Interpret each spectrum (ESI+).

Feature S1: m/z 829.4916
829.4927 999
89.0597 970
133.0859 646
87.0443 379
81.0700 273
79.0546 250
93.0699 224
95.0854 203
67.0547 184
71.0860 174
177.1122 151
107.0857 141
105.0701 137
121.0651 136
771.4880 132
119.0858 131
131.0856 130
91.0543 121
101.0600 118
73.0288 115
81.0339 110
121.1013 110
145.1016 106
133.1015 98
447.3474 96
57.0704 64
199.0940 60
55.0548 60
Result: Tentatively CCCCCCCCCc1ccc(OCCOCCOCCOCCOCCOCCOCCOCCOCCOCCOCCOCCOCC(=O)O)cc1 (C41H74O15, [M+Na]+). This ion alone may not settle the call. Retention 6.7 min.
Annotated peaks: 829.4927 precursor; 447.3474 C28H47O4+; 199.0940 C8H16NaO4+; 177.1122 C8H17O4+; 145.1016 C11H13+; 131.0856 C10H11+; 121.0651 C8H9O+; 119.0858 C9H11+; 107.0857 C8H11+; 105.0701 C8H9+; 101.0600 C5H9O2+; 95.0854 C7H11+; 93.0699 C7H9+; 91.0543 C7H7+; 89.0597 C4H9O2+; 87.0443 C4H7O2+; 81.0700 C6H9+; 81.0339 C5H5O+; 79.0546 C6H7+; 73.0288 C3H5O2+; 71.0860 C5H11+; 67.0547 C5H7+; 57.0704 C4H9+; 55.0548 C4H7+

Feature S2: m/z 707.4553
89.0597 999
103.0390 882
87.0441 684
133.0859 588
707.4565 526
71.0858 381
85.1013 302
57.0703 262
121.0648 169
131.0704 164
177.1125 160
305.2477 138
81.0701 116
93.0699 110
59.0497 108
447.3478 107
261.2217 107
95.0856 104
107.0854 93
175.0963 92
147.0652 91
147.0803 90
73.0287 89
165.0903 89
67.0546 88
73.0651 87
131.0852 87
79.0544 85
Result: Ion C34H68NaO13+, likely [M+Na]+ of C34H68O13; structure open. This ion alone may not settle the call. Retention 6.9 min.
Annotated peaks: 707.4565 precursor; 305.2477 C20H33O2+; 261.2217 C18H29O+; 177.1125 C8H17O4+; 175.0963 C8H15O4+; 165.0903 C10H13O2+; 147.0803 C10H11O+; 147.0652 C6H11O4+; 131.0852 C10H11+; 131.0704 C6H11O3+; 121.0648 C8H9O+; 107.0854 C8H11+; 103.0390 C4H7O3+; 95.0856 C7H11+; 93.0699 C7H9+; 89.0597 C4H9O2+; 87.0441 C4H7O2+; 85.1013 C6H13+; 81.0701 C6H9+; 79.0544 C6H7+; 73.0651 C4H9O+; 73.0287 C3H5O2+; 71.0858 C5H11+; 67.0546 C5H7+; 59.0497 C3H7O+; 57.0703 C4H9+

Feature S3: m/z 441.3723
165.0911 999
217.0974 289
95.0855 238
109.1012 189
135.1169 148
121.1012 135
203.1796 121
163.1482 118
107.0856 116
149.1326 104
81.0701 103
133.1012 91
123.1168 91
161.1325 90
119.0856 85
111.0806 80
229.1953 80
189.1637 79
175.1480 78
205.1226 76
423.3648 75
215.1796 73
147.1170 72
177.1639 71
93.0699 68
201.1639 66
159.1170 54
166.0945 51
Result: Tentatively Soyaspongenol C, CC1(C)C=CC2(C)CCC3(C)C(=CCC4C5(C)CCC(O)C(C)(CO)C5CCC43C)C2C1 (C30H48O2, [M+H]+). Class: Prenol lipids. Retention 7.1 min.
Chance of each structure for C30H48O2 [M+H]+: Soyaspongenol C, CC1(C)C=CC2(C)CCC3(C)C(=CCC4C5(C)CCC(O)C(C)(CO)C5CCC43C)C2C1, p=58%; allobetulone, CC1(C)CCC23CCC4(C)C(CCC5C6(C)CCC(=O)C(C)(C)C6CCC54C)C2C1OC3, p=8%; Karounidiol, CC1(CO)CCC2(C)CCC3(C)C4=CCC5C(C)(CCC(O)C5(C)C)C4=CCC3(C)C2C1, p=6%; Mupinensisone, CC1(CO)CCC2(C)CCC3(C)C(=CCC4C5(C)CCC(=O)C(C)(C)C5CCC43C)C2C1, p=4%; not listed, p=24%
Annotated peaks: 229.1953 C17H25+; 215.1796 C16H23+; 205.1226 C13H17O2+; 203.1796 C15H23+; 201.1639 C15H21+; 189.1637 C14H21+; 177.1639 C13H21+; 175.1480 C13H19+; 165.0911 C10H13O2+; 163.1482 C12H19+; 161.1325 C12H17+; 159.1170 C12H15+; 149.1326 C11H17+; 147.1170 C11H15+; 135.1169 C10H15+; 123.1168 C9H15+; 119.0856 C9H11+; 111.0806 C7H11O+; 109.1012 C8H13+; 107.0856 C8H11+; 95.0855 C7H11+; 93.0699 C7H9+; 81.0701 C6H9+

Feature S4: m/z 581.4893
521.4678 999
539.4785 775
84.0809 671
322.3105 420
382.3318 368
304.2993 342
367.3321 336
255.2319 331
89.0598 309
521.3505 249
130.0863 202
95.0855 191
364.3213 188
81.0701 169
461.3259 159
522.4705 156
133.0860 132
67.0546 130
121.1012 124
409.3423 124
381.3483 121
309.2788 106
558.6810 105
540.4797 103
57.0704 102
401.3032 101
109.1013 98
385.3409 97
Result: Mass differences fit C2H2O to 539.4785, C2H4O2 to 521.4678. By mass alone: 130.0863 C6H12NO2+, 109.1013 C8H13+, 95.0855 C7H11+, 89.0598 C4H9O2+, 84.0809 C5H10N+, 81.0701 C6H9+, 67.0546 C5H7+, 57.0704 C4H9+. Often a marker: 89.0598 (polyethylene glycol unit), 84.0809 (lysine or pipecolate immonium); isomers are possible. No confident formula. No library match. Retention 7.8 min.

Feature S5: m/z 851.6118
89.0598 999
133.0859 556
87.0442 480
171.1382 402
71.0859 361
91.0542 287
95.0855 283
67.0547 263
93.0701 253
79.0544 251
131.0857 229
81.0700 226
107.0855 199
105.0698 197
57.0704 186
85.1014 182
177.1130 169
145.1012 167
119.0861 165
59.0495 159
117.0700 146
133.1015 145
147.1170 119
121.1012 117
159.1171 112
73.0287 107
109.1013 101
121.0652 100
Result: By mass alone: 171.1382 C10H19O2+, 159.1171 C12H15+, 147.1170 C11H15+, 145.1012 C11H13+, 131.0857 C10H11+, 121.0652 C8H9O+, 119.0861 C9H11+, 117.0700 C9H9+, 109.1013 C8H13+, 107.0855 C8H11+, 105.0698 C8H9+, 95.0855 C7H11+, 93.0701 C7H9+, 91.0542 C7H7+, 89.0598 C4H9O2+, 87.0442 C4H7O2+, 85.1014 C6H13+, 81.0700 C6H9+, 79.0544 C6H7+, 73.0287 C3H5O2+, 71.0859 C5H11+, 67.0547 C5H7+, 59.0495 C3H7O+, 57.0704 C4H9+. Often a marker: 91.0542 (benzyl or tropylium), 89.0598 (polyethylene glycol unit); isomers are possible. No confident formula. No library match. Retention 7.9 min.

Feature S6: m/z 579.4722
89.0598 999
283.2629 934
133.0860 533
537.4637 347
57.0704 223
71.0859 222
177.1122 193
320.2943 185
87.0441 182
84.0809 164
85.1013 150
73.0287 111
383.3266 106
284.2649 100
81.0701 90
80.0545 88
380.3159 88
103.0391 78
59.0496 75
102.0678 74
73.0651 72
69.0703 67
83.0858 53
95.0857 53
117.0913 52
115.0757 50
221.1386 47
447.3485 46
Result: Mass differences fit C2H2O to 537.4637. By mass alone: 117.0913 C6H13O2+, 115.0757 C6H11O2+, 103.0391 C4H7O3+, 95.0857 C7H11+, 89.0598 C4H9O2+, 87.0441 C4H7O2+, 85.1013 C6H13+, 84.0809 C5H10N+, 83.0858 C6H11+, 81.0701 C6H9+, 73.0651 C4H9O+, 73.0287 C3H5O2+, 71.0859 C5H11+, 69.0703 C5H9+, 59.0496 C3H7O+, 57.0704 C4H9+. Often a marker: 89.0598 (polyethylene glycol unit), 84.0809 (lysine or pipecolate immonium); isomers are possible. No confident formula. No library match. Retention 8.0 min.

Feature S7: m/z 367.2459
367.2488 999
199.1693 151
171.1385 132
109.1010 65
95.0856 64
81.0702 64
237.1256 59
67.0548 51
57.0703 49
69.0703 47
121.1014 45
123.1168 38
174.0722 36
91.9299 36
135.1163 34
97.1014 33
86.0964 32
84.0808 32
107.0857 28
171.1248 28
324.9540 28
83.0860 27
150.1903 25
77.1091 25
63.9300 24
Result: By mass alone: 171.1385 C10H19O2+, 135.1163 C10H15+, 123.1168 C9H15+, 109.1010 C8H13+, 107.0857 C8H11+, 97.1014 C7H13+, 95.0856 C7H11+, 86.0964 C5H12N+, 84.0808 C5H10N+, 83.0860 C6H11+, 81.0702 C6H9+, 69.0703 C5H9+, 67.0548 C5H7+, 57.0703 C4H9+. Often a marker: 86.0964 (leucine or isoleucine immonium), 84.0808 (lysine or pipecolate immonium); isomers are possible. No confident formula. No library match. Retention 8.1 min.

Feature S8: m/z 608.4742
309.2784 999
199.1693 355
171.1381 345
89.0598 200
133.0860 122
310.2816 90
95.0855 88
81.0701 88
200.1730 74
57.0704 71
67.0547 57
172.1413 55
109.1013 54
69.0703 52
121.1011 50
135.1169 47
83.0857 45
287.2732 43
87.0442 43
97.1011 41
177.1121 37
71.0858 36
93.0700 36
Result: By mass alone: 171.1381 C10H19O2+, 109.1013 C8H13+, 95.0855 C7H11+, 89.0598 C4H9O2+, 81.0701 C6H9+, 69.0703 C5H9+, 67.0547 C5H7+, 57.0704 C4H9+. Often a marker: 89.0598 (polyethylene glycol unit); isomers are possible. Ranked ion formulas (unconfirmed): C32H66NO9+ (88% of fragment height). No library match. Retention 8.2 min.

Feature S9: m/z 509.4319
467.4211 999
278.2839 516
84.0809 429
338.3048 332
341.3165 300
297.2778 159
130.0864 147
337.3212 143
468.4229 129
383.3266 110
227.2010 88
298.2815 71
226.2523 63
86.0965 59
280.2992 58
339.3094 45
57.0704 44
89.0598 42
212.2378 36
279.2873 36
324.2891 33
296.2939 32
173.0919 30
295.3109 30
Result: Best ion formula, uncertain: C30H57N2O4+. Retention 8.3 min.
Annotated peaks: 467.4211 C28H55N2O3+ (C2H2O lost); 383.3266 C22H43N2O3+; 341.3165 C20H41N2O2+; 338.3048 C21H40NO2+; 337.3212 C21H41N2O+; 297.2778 C19H37O2+; 280.2992 C19H38N+; 278.2839 C19H36N+; 227.2010 C14H27O2+; 226.2523 C15H32N+; 130.0864 C6H12NO2+; 86.0965 C5H12N+; 84.0809 C5H10N+; 57.0704 C4H9+

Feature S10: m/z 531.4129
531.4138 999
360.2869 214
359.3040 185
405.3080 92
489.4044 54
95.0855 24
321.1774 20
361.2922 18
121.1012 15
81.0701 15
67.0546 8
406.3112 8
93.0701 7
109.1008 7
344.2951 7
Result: Best ion formula, uncertain: C30H56N2NaO4+. This ion alone may not settle the call. Retention 8.3 min.
Annotated peaks: 531.4138 precursor; 405.3080 C22H42N2NaO3+; 360.2869 C21H39NNaO2+; 321.1774 C15H26N2NaO4+; 95.0855 C7H11+; 81.0701 C6H9+

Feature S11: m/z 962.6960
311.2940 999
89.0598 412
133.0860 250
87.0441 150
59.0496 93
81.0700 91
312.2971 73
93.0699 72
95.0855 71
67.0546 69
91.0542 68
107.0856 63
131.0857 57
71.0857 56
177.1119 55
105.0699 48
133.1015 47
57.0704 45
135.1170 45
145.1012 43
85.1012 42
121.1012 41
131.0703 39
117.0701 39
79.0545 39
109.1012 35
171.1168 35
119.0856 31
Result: Ion C48H100NO17+, likely [M+NH4]+ of C48H96O17; structure open. Retention 8.5 min.
Chance of each structure for C48H96O17 [M+NH4]+: CCCCCCCCCCCCCCCCCC(=O)OCCOCCOCCOCCOCCOCCOCCOCCOCCOCCOCCOCCOCCOCCOCCO (in silico), p=20%; not listed, p=80%
Annotated peaks: 311.2940 C20H39O2+; 177.1119 C8H17O4+; 145.1012 C11H13+; 135.1170 C10H15+; 131.0857 C10H11+; 107.0856 C8H11+; 105.0699 C8H9+; 95.0855 C7H11+; 93.0699 C7H9+; 91.0542 C7H7+; 89.0598 C4H9O2+; 87.0441 C4H7O2+; 85.1012 C6H13+; 81.0700 C6H9+; 71.0857 C5H11+; 67.0546 C5H7+; 59.0496 C3H7O+; 57.0704 C4H9+

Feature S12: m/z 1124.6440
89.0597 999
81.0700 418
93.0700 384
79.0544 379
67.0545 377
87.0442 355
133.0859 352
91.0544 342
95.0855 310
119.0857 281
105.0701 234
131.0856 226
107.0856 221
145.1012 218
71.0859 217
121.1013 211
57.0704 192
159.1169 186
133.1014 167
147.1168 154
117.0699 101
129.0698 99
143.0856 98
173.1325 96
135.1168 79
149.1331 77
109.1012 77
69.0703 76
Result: By mass alone: 173.1325 C13H17+, 159.1169 C12H15+, 149.1331 C11H17+, 147.1168 C11H15+, 145.1012 C11H13+, 143.0856 C11H11+, 135.1168 C10H15+, 131.0856 C10H11+, 129.0698 C10H9+, 119.0857 C9H11+, 117.0699 C9H9+, 109.1012 C8H13+, 107.0856 C8H11+, 105.0701 C8H9+, 95.0855 C7H11+, 93.0700 C7H9+, 91.0544 C7H7+, 89.0597 C4H9O2+, 87.0442 C4H7O2+, 81.0700 C6H9+, 79.0544 C6H7+, 71.0859 C5H11+, 69.0703 C5H9+, 67.0545 C5H7+, 57.0704 C4H9+. Often a marker: 91.0544 (benzyl or tropylium), 89.0597 (polyethylene glycol unit); isomers are possible. No confident formula. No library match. Retention 8.7 min.

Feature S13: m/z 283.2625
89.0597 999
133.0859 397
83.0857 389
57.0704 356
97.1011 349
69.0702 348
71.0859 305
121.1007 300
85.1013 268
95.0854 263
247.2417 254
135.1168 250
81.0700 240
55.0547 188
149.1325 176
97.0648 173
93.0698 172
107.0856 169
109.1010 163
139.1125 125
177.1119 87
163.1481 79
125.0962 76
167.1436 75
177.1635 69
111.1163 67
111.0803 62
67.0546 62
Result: Tentatively the lipid FA 18:1 (C18H34O2, [M+H]+). Retention 9.0 min.
Annotated peaks: 247.2417 C18H31+ (2 H2O lost); 167.1436 C11H19O+; 149.1325 C11H17+; 139.1125 C9H15O+; 135.1168 C10H15+; 125.0962 C8H13O+; 111.1163 C8H15+; 111.0803 C7H11O+; 109.1010 C8H13+; 107.0856 C8H11+; 97.1011 C7H13+; 97.0648 C6H9O+; 95.0854 C7H11+; 93.0698 C7H9+; 85.1013 C6H13+; 83.0857 C6H11+; 81.0700 C6H9+; 71.0859 C5H11+; 69.0702 C5H9+; 67.0546 C5H7+; 57.0704 C4H9+; 55.0547 C4H7+

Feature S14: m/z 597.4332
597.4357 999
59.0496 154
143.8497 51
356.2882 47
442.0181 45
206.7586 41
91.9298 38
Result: Ion formula C32H62NaO8+; adduct and structure open. This ion alone may not settle the call. Retention 9.2 min.

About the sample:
Source: Homo sapiens
Instrument: Q Exactive
Study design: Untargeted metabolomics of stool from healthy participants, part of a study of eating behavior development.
Run details: extract: ethanol-water (9:1); clinical group: healthy; method: C18 RP-UHPLC, Q Exactive, positive mode; material: stool
Project: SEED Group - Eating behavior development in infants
